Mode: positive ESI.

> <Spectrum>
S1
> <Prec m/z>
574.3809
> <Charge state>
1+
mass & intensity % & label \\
81.069 & 2 &  \\
83.085 & 2 &  \\
86.096 & 14 & C5H12N+ \\
90.976 & 2 &  \\
95.085 & 2 &  \\
104.106 & 3 &  \\
111.116 & 2 &  \\
146.981 & 100 & C2H5NaO4P+ \\
147.116 & 2 &  \\
149.131 & 2 &  \\
277.214 & 2 &  \\
350.079 & 1 &  \\
369.334 & 52 & C23H45O3+ \\
391.316 & 3 &  \\
405.921 & 1 &  \\
515.307 & 96 & C25H49NaO7P+ (C3H9N lost) \\
556.441 & 3 &  \\
574.379 & 30 & C28H58NNaO7P+ precursor \\
$$$$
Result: Ion formula probably C28H58NNaO7P+. Class: Glycerophospholipids. Retention 6.9 min. CE 27.

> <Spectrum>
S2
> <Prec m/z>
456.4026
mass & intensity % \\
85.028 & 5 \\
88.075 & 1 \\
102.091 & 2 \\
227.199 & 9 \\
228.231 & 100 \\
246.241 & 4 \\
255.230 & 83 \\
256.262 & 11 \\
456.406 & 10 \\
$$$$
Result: Candidate ion formulas, none certain: C27H54NO4+, score 0.78. Under C27H54NO4+: peaks explained: 256.262 C16H34NO+, 255.230 C16H31O2+, 228.231 C14H30NO+, 227.199 C14H27O2+, 85.028 C4H5O2+. The spectrum may be mixed. Retention 7.1 min. CE 27.

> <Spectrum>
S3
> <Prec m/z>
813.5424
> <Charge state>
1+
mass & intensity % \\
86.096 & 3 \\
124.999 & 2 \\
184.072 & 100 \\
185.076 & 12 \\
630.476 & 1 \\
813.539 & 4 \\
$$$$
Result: Composition C44H79NO10P+; not identified further. Class: Glycerophospholipids. The selected precursor is its M+1 isotope peak. Retention 6.9 min. CE 27.

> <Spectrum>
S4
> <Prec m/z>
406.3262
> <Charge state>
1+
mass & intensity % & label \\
360.321 & 100 & C22H43NNaO+ (CH2O2 lost) \\
406.328 & 73 & C23H45NNaO3+ precursor \\
$$$$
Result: C23H45NNaO3+; most likely C23H45NO3 as [M+Na]+. No structure assigned. Another ion of the same compound would help confirm this. Retention 7.1 min. CE 27.

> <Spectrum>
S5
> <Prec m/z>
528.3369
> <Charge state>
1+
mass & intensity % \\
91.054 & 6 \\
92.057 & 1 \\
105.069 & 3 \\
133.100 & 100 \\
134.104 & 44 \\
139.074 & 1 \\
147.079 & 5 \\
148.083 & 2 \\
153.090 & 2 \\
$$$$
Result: C32H47O6+; most likely C32H46O6 as [M+H]+. No structure assigned. The selected precursor is its M+1 isotope peak. Retention 7.1 min. CE 27.

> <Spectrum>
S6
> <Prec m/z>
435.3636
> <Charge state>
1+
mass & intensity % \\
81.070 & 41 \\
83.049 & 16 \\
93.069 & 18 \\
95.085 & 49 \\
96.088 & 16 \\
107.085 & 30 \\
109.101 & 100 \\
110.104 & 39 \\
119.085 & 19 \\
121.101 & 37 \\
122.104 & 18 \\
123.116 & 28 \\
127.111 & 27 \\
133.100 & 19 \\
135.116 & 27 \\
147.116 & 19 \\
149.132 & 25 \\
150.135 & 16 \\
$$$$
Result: C27H48NO3+; most likely C27H44O3 as [M+NH4]+. No structure assigned. The selected precursor is its M+1 isotope peak. Retention 7.1 min. CE 27.

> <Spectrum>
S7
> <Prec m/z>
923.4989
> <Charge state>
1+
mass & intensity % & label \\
79.054 & 2 &  \\
81.069 & 9 & C6H9+ \\
83.085 & 2 &  \\
93.069 & 3 &  \\
95.085 & 10 & C7H11+ \\
97.101 & 2 &  \\
107.085 & 3 &  \\
109.101 & 6 & C8H13+ \\
119.085 & 2 &  \\
121.100 & 4 &  \\
123.116 & 3 &  \\
133.100 & 3 &  \\
135.116 & 4 &  \\
147.116 & 2 &  \\
161.131 & 2 &  \\
263.235 & 2 &  \\
335.256 & 96 & C21H35O3+ \\
337.271 & 100 & C21H37O3+ \\
$$$$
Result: C45H81O15P2+; most likely C45H80O15P2 as [M+H]+. No structure assigned. Class: Glycerophospholipids. Retention 6.9 min. CE 27.
Candidates for C45H80O15P2 [M+H]+, with the chance of each: CCC=CC=CC=CCCCCCCCCCC(=O)OCC(O)COP(=O)(O)OCC(O)COP(=O)(O)OCC(O)COC(=O)CCCCCCCCC=CC=CCCCCC 0.30; something else 0.70

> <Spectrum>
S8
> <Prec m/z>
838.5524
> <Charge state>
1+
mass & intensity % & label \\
86.096 & 6 & C5H12N+ \\
146.981 & 2 &  \\
184.072 & 2 &  \\
655.486 & 100 &  \\
779.478 & 30 & C41H73NaO10P+ (C3H9N lost) \\
838.551 & 6 & C44H82NNaO10P+ precursor \\
$$$$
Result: Likely the lipid PC 36:3;O2 (C44H82NO10P, [M+Na]+). Another ion of the same compound would help confirm this. Retention 7.2 min. CE 27.

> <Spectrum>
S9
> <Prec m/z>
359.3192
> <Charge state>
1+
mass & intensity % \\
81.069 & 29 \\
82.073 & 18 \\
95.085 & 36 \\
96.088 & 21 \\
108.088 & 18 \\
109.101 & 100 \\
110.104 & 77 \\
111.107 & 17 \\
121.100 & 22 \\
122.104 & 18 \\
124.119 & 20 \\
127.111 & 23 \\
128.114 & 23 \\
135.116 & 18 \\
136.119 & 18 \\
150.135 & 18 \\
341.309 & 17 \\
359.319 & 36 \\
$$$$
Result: Low-mass fragments fit 135.116 C10H15+, 121.100 C9H13+, 109.101 C8H13+, 95.085 C7H11+, 81.069 C6H9+. Retention 7.2 min. CE 27.

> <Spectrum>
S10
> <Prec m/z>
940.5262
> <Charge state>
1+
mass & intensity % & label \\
81.069 & 5 & C6H9+ \\
83.085 & 2 &  \\
91.054 & 2 &  \\
93.069 & 3 &  \\
95.085 & 6 & C7H11+ \\
99.043 & 3 &  \\
107.085 & 2 &  \\
109.101 & 4 &  \\
121.101 & 3 &  \\
123.116 & 2 &  \\
133.100 & 2 &  \\
199.168 & 94 & C12H23O2+ \\
227.199 & 100 & C14H27O2+ \\
255.231 & 2 &  \\
335.256 & 90 & C21H35O3+ \\
337.271 & 91 & C21H37O3+ \\
407.022 & 2 &  \\
456.438 & 2 &  \\
$$$$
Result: Ion formula probably C45H84NO15P2+. Another ion of the same compound would help confirm this. The spectrum may be mixed. Retention 7.1 min. CE 27.

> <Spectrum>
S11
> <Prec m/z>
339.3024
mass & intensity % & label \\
81.069 & 22 & C6H9+ \\
95.085 & 32 & C7H11+ \\
107.085 & 21 & C8H11+ \\
109.101 & 30 & C8H13+ \\
119.085 & 16 & C9H11+ \\
121.100 & 25 & C9H13+ \\
123.116 & 23 & C9H15+ \\
133.100 & 17 & C10H13+ \\
135.116 & 24 & C10H15+ \\
147.116 & 19 & C11H15+ (C14H24 lost) \\
149.132 & 19 & C11H17+ (C14H22 lost) \\
159.116 & 21 & C12H15+ (C13H24 lost) \\
161.131 & 21 & C12H17+ (C13H22 lost) \\
173.131 & 17 & C13H17+ (C12H22 lost) \\
175.147 & 16 & C13H19+ (C12H20 lost) \\
201.162 & 18 & C15H21+ (C10H18 lost) \\
215.178 & 19 & C16H23+ (C9H16 lost) \\
339.302 & 100 & C25H39+ precursor \\
$$$$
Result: Ion formula probably C25H39+. Retention 7.2 min. CE 27.
Candidates for C25H42O2 [M+H-2H2O]+, with the chance of each: CC(=CCCC(C)C1CCC2(C)CC3(O)C(C)CCC3C(C)=CCC12)CO 0.11; CC(=CCCC(C)C1(O)CCC(C)=CCC=C(C)CCC=C(C)CC1)CO 0.04; something else 0.85

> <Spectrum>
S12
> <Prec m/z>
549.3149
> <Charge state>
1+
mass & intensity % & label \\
211.092 & 1 & C9H16NaO4+ \\
226.798 & 1 &  \\
315.153 & 1 & C17H24NaO4+ \\
401.227 & 4 & C22H34NaO5+ (C10H12O lost) \\
549.315 & 100 & C32H46NaO6+ precursor \\
$$$$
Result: Ion formula probably C32H46NaO6+. Another ion of the same compound would help confirm this. Retention 7.1 min. CE 27.

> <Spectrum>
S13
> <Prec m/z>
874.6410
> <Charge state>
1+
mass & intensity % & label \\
87.043 & 2 &  \\
89.059 & 11 & C4H9O2+ \\
133.085 & 12 & C6H13O3+ \\
173.970 & 1 &  \\
177.111 & 2 &  \\
184.072 & 5 &  \\
195.042 & 1 &  \\
259.168 & 1 &  \\
267.909 & 1 &  \\
311.271 & 2 &  \\
311.292 & 100 & C20H39O2+ \\
311.313 & 3 &  \\
401.222 & 2 &  \\
483.149 & 2 &  \\
577.515 & 2 &  \\
716.621 & 1 &  \\
785.597 & 2 &  \\
785.920 & 1 &  \\
$$$$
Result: C44H92NO15+; most likely C44H88O15 as [M+NH4]+. No structure assigned. Retention 7.0 min. CE 27.
Candidates for C44H88O15 [M+NH4]+, with the chance of each: CCCCCCCCCCCCCCCCCC(=O)OCCOCCOCCOCCOCCOCCOCCOCCOCCOCCOCCOCCOCCO (in silico) 0.22; something else 0.78

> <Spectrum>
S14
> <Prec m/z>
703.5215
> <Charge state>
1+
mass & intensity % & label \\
83.060 & 9 & C4H7N2+ \\
84.044 & 16 & C4H6NO+ \\
95.085 & 7 & C7H11+ \\
101.070 & 12 & C4H9N2O+ \\
102.054 & 8 & C4H8NO2+ \\
121.101 & 5 & C9H13+ \\
129.065 & 73 & C5H9N2O2+ \\
130.049 & 100 & C5H8NO3+ \\
135.116 & 7 & C10H15+ \\
147.075 & 73 & C5H11N2O3+ \\
147.116 & 6 & C11H15+ \\
161.132 & 6 & C12H17+ \\
243.209 & 6 & C18H27+ \\
259.204 & 9 & C18H27O+ \\
261.219 & 24 & C18H29O+ \\
279.230 & 11 & C18H31O2+ \\
407.288 & 7 & C23H39N2O4+ \\
635.410 & 7 &  \\
$$$$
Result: Ion formula probably C41H71N2O7+. Another ion of the same compound would help confirm this. Retention 6.9 min. CE 27.

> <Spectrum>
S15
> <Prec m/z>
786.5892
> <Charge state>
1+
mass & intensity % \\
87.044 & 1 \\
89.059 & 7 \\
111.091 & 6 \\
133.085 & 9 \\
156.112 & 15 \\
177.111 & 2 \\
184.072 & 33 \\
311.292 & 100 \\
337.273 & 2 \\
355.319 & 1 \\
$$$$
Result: Low-mass fragments fit 111.091 C6H11N2+, 89.059 C4H9O2+. Retention 7.1 min. CE 27.

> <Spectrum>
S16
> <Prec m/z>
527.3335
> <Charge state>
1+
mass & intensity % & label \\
91.054 & 5 & C7H7+ \\
105.069 & 3 &  \\
133.100 & 100 & C10H13+ \\
139.075 & 1 &  \\
147.080 & 5 & C10H11O+ \\
153.090 & 2 &  \\
171.100 & 1 &  \\
$$$$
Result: C32H47O6+; most likely C32H46O6 as [M+H]+. No structure assigned. Retention 7.1 min. CE 27.

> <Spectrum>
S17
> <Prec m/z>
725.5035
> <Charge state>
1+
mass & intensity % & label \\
130.049 & 1 & C5H8NO3+ \\
147.075 & 1 & C5H11N2O3+ \\
151.046 & 1 & C5H8N2NaO2+ \\
152.031 & 1 & C5H7NNaO3+ \\
169.057 & 1 & C5H10N2NaO3+ \\
319.222 & 1 &  \\
412.243 & 1 &  \\
427.254 & 2 & C23H36N2NaO4+ \\
429.269 & 9 & C23H38N2NaO4+ \\
445.264 & 4 & C23H38N2NaO5+ \\
578.451 & 4 &  \\
579.433 & 2 &  \\
597.445 & 1 &  \\
657.406 & 1 &  \\
680.482 & 1 & C40H67NNaO6+ (CH3NO lost) \\
707.493 & 3 & C41H68N2NaO6+ (H2O lost) \\
708.477 & 6 & C41H67NNaO7+ (NH3 lost) \\
725.503 & 100 & C41H70N2NaO7+ precursor \\
$$$$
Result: C41H70N2NaO7+; most likely C41H70N2O7 as [M+Na]+. No structure assigned. This scan alone may not settle the call. Retention 6.9 min. CE 27.

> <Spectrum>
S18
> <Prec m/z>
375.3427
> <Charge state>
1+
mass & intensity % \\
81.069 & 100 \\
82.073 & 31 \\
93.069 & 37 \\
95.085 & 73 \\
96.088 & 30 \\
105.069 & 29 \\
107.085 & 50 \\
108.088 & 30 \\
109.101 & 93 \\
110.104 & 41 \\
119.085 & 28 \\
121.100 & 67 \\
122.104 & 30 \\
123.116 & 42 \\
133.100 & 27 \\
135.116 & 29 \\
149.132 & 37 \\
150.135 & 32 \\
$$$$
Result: Ion formula probably C25H44NO+. The selected precursor is its M+1 isotope peak. Retention 7.2 min. CE 27.

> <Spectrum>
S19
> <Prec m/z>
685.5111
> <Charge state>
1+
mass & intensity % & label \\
83.060 & 9 & C4H7N2+ \\
84.044 & 20 & C4H6NO+ \\
95.085 & 8 & C7H11+ \\
129.065 & 60 & C5H9N2O2+ \\
130.049 & 100 & C5H8NO3+ \\
133.100 & 12 & C10H13+ \\
135.116 & 8 & C10H15+ \\
147.075 & 85 & C5H11N2O3+ \\
147.116 & 12 & C11H15+ \\
159.116 & 11 & C12H15+ \\
161.131 & 8 & C12H17+ \\
241.193 & 18 & C18H25+ \\
259.204 & 38 & C18H27O+ \\
277.214 & 8 & C18H29O2+ \\
337.272 & 14 & C21H37O3+ \\
338.275 & 7 &  \\
521.247 & 8 &  \\
597.372 & 8 &  \\
$$$$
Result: C41H69N2O6+; most likely C41H68N2O6 as [M+H]+. No structure assigned. Class: Carboxylic acids and derivatives. Retention 6.9 min. CE 27.
Candidates for C41H68N2O6 [M+H]+, with the chance of each: CCCCCC=CCC=CCCCCCCCC(=O)OC(C)C=CCC=CCC=CCCCCCCCC(=O)NC(CCC(N)=O)C(=O)O 0.30; something else 0.70

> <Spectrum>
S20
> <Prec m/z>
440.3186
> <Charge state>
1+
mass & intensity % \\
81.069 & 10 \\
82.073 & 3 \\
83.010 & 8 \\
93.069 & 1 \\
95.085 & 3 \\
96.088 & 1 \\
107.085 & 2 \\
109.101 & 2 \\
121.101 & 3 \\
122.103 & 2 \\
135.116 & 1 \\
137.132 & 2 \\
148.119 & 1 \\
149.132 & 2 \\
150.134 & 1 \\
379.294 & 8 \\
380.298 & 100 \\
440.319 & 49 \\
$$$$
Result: Ion formula probably C27H44NaO3+. The selected precursor is its M+1 isotope peak. Retention 7.2 min. CE 27.

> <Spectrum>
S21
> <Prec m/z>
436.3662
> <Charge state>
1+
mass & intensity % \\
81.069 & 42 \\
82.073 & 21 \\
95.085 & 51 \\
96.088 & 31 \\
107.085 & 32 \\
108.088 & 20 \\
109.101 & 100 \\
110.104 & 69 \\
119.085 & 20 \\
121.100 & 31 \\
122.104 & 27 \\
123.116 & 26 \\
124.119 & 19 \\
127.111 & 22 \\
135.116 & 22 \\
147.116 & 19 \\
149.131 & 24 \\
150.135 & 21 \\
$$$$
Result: Low-mass fragments fit 149.131 C11H17+, 147.116 C11H15+, 135.116 C10H15+, 123.116 C9H15+, 121.100 C9H13+, 119.085 C9H11+, 109.101 C8H13+, 107.085 C8H11+, 95.085 C7H11+, 81.069 C6H9+. Retention 7.2 min. CE 27.

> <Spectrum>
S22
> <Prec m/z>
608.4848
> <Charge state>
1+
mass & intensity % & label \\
81.070 & 66 & C6H9+ \\
95.085 & 73 & C7H11+ \\
97.100 & 39 & C7H13+ \\
109.100 & 41 & C8H13+ \\
121.100 & 49 & C9H13+ \\
123.116 & 35 & C9H15+ \\
125.095 & 48 & C8H13O+ \\
133.100 & 34 & C10H13+ \\
135.116 & 40 & C10H15+ \\
277.214 & 100 & C18H29O2+ \\
279.230 & 84 & C18H31O2+ \\
307.224 & 38 & C19H31O3+ \\
319.262 & 33 & C21H35O2+ \\
387.323 & 93 & C26H43O2+ \\
459.342 & 50 &  \\
473.360 & 42 &  \\
555.436 & 70 & C36H59O4+ (2 H2O + NH3 lost) \\
573.447 & 44 & C36H61O5+ (H2O + NH3 lost) \\
$$$$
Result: Ion formula probably C36H66NO6+. Another ion of the same compound would help confirm this. Retention 6.9 min. CE 27.

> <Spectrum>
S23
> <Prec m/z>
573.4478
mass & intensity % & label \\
81.069 & 25 & C6H9+ \\
95.085 & 46 & C7H11+ \\
109.101 & 21 & C8H13+ \\
121.100 & 21 & C9H13+ \\
123.116 & 23 & C9H15+ \\
133.100 & 100 & C10H13+ \\
134.104 & 22 &  \\
139.111 & 27 & C9H15O+ \\
147.116 & 53 & C11H15+ \\
171.100 & 23 & C9H15O3+ \\
179.142 & 33 & C12H19O+ \\
277.213 & 59 & C18H29O2+ \\
279.230 & 26 & C18H31O2+ \\
387.323 & 33 & C26H43O2+ (C10H18O3 lost) \\
459.344 & 36 & C29H47O4+ (C7H14O lost) \\
537.428 & 27 & C36H57O3+ (2 H2O lost) \\
555.438 & 40 & C36H59O4+ (H2O lost) \\
573.447 & 74 & C36H61O5+ precursor \\
$$$$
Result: Ion formula probably C36H61O5+. This scan alone may not settle the call. Retention 6.9 min. CE 27.

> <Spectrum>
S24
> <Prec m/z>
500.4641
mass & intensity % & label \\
147.080 & 2 & C10H11O+ \\
148.083 & 1 &  \\
200.200 & 7 & C12H26NO+ \\
228.231 & 1 &  \\
244.225 & 17 & C14H30NO2+ \\
255.230 & 2 & C16H31O2+ \\
262.236 & 1 & C14H32NO3+ \\
272.256 & 2 & C16H34NO2+ \\
283.261 & 17 & C18H35O2+ \\
438.427 & 2 & C28H56NO2+ (C2H6O2 lost) \\
457.229 & 1 &  \\
482.453 & 1 & C30H60NO3+ (H2O lost) \\
500.464 & 100 & C30H62NO4+ precursor \\
$$$$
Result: C30H62NO4+; most likely C30H61NO4 as [M+H]+. No structure assigned. Retention 7.0 min. CE 27.
Candidates for C30H61NO4 [M+H]+, with the chance of each: CCCCCCCCCCCCCCCC(=O)OCCN(CCCCCCCC)CCOCCO (in silico) 0.20; something else 0.80

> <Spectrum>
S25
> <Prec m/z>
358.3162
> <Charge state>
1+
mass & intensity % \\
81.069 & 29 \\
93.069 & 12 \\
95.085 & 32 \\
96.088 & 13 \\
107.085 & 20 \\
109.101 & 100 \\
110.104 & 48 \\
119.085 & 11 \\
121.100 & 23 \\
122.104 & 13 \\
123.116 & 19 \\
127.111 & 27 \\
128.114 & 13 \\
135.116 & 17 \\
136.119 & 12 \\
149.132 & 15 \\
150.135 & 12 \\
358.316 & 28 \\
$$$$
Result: Composition C25H41O+; not identified further. The selected precursor is its M+1 isotope peak. Retention 7.2 min. CE 27.

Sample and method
Species: Helicoverpa armigera
Acquired on: Thermo Fusion Tribrid Orbitrap
Study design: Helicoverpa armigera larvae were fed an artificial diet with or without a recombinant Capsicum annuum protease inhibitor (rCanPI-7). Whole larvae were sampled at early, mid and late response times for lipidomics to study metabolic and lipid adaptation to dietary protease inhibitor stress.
This injection: medium: artificial diet; treatment: artificial diet with rCanPI-7 protease inhibitor; material: whole larvae; method: positive mode; time: late response (48 h)
Project: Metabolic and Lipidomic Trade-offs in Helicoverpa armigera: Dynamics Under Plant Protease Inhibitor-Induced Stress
